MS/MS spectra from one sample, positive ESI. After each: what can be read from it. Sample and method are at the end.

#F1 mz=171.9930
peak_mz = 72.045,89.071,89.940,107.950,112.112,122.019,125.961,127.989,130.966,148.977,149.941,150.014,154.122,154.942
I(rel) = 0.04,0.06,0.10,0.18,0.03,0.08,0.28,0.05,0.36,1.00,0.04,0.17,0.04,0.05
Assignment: Reads as inorganic or metal-containing ion. RT 2.0 min.

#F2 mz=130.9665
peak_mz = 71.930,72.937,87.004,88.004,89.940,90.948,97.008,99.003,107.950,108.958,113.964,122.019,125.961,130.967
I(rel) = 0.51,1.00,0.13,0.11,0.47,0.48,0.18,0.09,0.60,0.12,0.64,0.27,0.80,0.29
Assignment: Reads as inorganic or metal-containing ion. RT 2.1 min.

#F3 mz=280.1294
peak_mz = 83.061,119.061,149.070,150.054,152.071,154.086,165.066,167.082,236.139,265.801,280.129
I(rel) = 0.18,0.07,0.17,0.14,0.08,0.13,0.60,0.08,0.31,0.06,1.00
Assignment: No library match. Tentative formulas, best first: C13H18N3O4+ 0.87. If right, neutral C13H17N3O4, [M+H]+. If C13H18N3O4+: peaks explained: 236.139 C12H18N3O2+, 167.082 C8H11N2O2+, 165.066 C8H9N2O2+, 154.086 C8H12NO2+, 152.071 C8H10NO2+, 150.054 C8H8NO2+, 149.070 C8H9N2O+, 119.061 C7H7N2+, 83.061 C4H7N2+. Neutral losses: CO2 to 236.139. RT 2.1 min.

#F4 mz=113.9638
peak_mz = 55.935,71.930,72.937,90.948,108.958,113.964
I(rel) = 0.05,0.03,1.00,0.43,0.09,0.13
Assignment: Reads as inorganic or metal-containing ion. RT 2.1 min.

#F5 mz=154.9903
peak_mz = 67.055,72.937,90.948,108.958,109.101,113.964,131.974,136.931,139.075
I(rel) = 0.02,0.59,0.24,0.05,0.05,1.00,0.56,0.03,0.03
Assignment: Reads as inorganic or metal-containing ion. RT 2.1 min.

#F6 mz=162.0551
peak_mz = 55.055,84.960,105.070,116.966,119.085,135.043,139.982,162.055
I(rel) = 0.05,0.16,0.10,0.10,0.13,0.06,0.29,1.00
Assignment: Ion formula C9H8NO2+; adduct and structure open. This scan alone may not settle the call. RT 2.1 min.

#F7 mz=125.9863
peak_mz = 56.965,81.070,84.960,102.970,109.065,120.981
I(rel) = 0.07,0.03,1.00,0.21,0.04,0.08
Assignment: Reads as calcium adduct ion (CaC3H4NO2+). RT 2.2 min.

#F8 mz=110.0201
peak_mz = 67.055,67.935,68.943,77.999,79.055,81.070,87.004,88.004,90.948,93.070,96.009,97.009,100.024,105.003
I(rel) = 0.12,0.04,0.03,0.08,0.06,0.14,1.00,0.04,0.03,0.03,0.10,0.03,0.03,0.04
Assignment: Reads as magnesium adduct ion (MgC2H4N3O+). This scan alone may not settle the call. RT 2.2 min.

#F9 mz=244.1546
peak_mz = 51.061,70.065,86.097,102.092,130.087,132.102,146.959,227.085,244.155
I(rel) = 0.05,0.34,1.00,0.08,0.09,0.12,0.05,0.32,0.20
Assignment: Ion formula probably C12H22NO4+. Class: Carboxylic acids and derivatives. RT 2.2 min.
Peak assignments: 244.155 precursor; 132.102 C6H14NO2+; 130.087 C6H12NO2+; 102.092 C5H12NO+; 86.097 C5H12N+; 70.065 C4H8N+

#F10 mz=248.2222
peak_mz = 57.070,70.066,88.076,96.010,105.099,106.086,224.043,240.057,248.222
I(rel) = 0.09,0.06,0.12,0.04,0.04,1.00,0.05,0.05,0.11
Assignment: Likely formula C13H29NO3 ([M+H]+, ion C13H30NO3+). Class: Organonitrogen compounds. RT 2.3 min.
Peak assignments: 248.222 precursor; 106.086 C4H12NO2+; 88.076 C4H10NO+; 70.066 C4H8N+; 57.070 C4H9+

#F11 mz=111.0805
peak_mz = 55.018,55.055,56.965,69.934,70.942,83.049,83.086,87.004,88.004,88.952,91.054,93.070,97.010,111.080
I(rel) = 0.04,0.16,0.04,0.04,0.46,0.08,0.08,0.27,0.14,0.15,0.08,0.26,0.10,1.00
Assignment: Ion formula C7H11O+; adduct and structure open. RT 2.3 min.

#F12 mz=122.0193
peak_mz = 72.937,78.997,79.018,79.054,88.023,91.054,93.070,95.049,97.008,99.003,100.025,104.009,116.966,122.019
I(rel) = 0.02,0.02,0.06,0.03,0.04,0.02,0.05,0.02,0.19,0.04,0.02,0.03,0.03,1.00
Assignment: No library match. No confident formula. Neutral losses: H2O to 104.009. RT 2.3 min.

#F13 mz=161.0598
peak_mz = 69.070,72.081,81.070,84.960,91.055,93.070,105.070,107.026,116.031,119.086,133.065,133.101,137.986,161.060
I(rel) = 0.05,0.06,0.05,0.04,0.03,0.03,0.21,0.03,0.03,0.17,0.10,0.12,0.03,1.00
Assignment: Ion formula C10H9O2+; adduct and structure open. RT 2.3 min.

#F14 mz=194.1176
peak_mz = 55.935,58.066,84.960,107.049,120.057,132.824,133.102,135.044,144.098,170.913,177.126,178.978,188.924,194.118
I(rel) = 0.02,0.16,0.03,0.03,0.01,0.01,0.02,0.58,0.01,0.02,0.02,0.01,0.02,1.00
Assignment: [M]+ of C11H16NO2; best candidate, uncertain: (4-carboxyphenyl)methyl-trimethylazanium, C[N+](C)(C)Cc1ccc(C(=O)O)cc1. RT 2.3 min.
Chance of each structure for C11H16NO2 [M]+: 0.56 (4-carboxyphenyl)methyl-trimethylazanium, C[N+](C)(C)Cc1ccc(C(=O)O)cc1; 0.06 (3-carboxyphenyl)methyl-trimethylazanium, C[N+](C)(C)Cc1cccc(C(=O)O)c1; 0.38 not listed
Peak assignments: 194.118 precursor; 135.044 C8H7O2+; 133.102 C10H13+; 107.049 C7H7O+; 58.066 C3H8N+

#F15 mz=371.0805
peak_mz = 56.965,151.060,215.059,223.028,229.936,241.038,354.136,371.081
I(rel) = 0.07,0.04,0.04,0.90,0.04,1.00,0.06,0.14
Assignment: Reads as metal adduct ion. RT 2.3 min.

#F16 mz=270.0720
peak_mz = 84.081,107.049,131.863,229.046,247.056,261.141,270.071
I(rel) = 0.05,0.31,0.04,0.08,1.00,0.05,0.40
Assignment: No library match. No confident formula. Small ions: 107.049 C7H7O+, 84.081 C5H10N+. RT 2.3 min.

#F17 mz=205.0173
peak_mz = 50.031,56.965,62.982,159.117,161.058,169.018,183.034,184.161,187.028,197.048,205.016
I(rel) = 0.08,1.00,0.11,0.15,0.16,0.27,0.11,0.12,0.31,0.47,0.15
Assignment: Reads as calcium adduct ion (CaC9H9O3+). RT 2.3 min.

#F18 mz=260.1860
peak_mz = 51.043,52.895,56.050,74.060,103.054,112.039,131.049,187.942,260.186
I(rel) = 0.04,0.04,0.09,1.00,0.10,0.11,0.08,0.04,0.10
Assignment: Ion formula probably C13H26NO4+. RT 2.4 min.
Peak assignments: 260.186 precursor; 131.049 C9H7O+; 112.039 C5H6NO2+; 103.054 C8H7+; 74.060 C3H8NO+; 56.050 C3H6N+

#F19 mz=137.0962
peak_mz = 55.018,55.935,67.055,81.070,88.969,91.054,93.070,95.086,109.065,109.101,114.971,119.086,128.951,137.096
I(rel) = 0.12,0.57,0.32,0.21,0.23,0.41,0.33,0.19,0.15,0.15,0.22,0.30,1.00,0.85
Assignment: Ion formula C9H13O+; adduct and structure open. RT 2.4 min.
Peak assignments: 137.096 precursor; 119.086 C9H11+; 109.101 C8H13+; 109.065 C7H9O+; 95.086 C7H11+; 93.070 C7H9+; 91.054 C7H7+; 81.070 C6H9+; 67.055 C5H7+; 55.018 C3H3O+

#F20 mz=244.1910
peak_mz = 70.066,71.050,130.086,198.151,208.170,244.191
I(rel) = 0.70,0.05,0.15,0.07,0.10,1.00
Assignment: Likely formula C13H25NO3 ([M+H]+, ion C13H26NO3+). RT 2.4 min.
Peak assignments: 244.191 precursor; 208.170 C13H22NO+; 130.086 C6H12NO2+; 71.050 C4H7O+; 70.066 C4H8N+

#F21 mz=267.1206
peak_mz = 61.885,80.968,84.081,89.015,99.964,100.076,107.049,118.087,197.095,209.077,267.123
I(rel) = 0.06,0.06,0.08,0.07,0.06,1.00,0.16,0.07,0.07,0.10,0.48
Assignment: Ion formula probably C12H20NaO5+. This ion alone may not settle the call. RT 2.5 min.

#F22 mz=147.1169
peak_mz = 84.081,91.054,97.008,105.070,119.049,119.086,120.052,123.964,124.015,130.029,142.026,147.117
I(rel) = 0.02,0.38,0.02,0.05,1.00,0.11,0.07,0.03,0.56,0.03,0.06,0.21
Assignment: Ion formula C11H15+; adduct and structure open. May be an in-source fragment. RT 2.5 min.

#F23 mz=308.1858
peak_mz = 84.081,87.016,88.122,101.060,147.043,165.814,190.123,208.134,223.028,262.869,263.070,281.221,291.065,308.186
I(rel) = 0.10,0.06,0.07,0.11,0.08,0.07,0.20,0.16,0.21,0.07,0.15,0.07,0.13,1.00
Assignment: Ion formula probably C17H26NO4+. RT 2.6 min.

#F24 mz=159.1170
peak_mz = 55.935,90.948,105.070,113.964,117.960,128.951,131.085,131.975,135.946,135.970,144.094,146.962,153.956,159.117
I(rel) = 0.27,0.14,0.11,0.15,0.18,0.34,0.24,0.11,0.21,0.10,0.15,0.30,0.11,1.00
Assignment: Ion formula C12H15+; adduct and structure open. This scan alone may not settle the call. Some main peaks are unassigned, so the spectrum may be mixed. RT 2.6 min.

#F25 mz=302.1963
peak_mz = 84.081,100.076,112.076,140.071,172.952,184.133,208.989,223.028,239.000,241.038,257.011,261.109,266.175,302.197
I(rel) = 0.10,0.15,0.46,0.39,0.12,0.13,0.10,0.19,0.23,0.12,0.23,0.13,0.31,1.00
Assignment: Likely formula C15H27NO5 ([M+H]+, ion C15H28NO5+). RT 2.6 min.
Peak assignments: 302.197 precursor; 266.175 C15H24NO3+; 184.133 C10H18NO2+; 140.071 C7H10NO2+; 112.076 C6H10NO+; 100.076 C5H10NO+; 84.081 C5H10N+

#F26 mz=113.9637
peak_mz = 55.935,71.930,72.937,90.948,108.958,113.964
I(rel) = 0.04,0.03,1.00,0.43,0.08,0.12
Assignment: Reads as iron adduct ion (FeC2H4NO+). RT 2.6 min.

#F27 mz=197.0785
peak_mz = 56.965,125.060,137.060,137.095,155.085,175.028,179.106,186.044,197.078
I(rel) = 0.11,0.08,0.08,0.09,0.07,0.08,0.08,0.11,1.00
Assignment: Ion formula probably C8H14NaO4+. This ion alone may not settle the call. RT 2.6 min.

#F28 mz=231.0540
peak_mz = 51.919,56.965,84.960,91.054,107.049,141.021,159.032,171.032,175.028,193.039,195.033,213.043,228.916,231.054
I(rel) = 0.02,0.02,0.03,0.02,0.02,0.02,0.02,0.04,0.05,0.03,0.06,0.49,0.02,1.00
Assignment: Reads as metal adduct ion. RT 2.7 min.

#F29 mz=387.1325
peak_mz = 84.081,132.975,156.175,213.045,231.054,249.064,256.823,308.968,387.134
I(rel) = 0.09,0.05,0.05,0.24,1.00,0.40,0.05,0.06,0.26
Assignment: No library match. No confident formula. Small ions: 156.175 C10H22N+, 84.081 C5H10N+. RT 2.7 min.

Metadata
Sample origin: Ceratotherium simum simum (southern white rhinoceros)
MS platform: Q Exactive
Preparation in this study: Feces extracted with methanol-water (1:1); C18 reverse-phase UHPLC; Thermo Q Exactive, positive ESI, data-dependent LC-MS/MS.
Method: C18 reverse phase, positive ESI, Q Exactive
Setting: zoo
Material: feces
Health: healthy
Latitude and longitude as deposited: 32.88 N, 117.23 W
Extract: methanol-water (1:1)
Sex: female
Project: SD Zoo - Rhino fecal samples 2019
Repository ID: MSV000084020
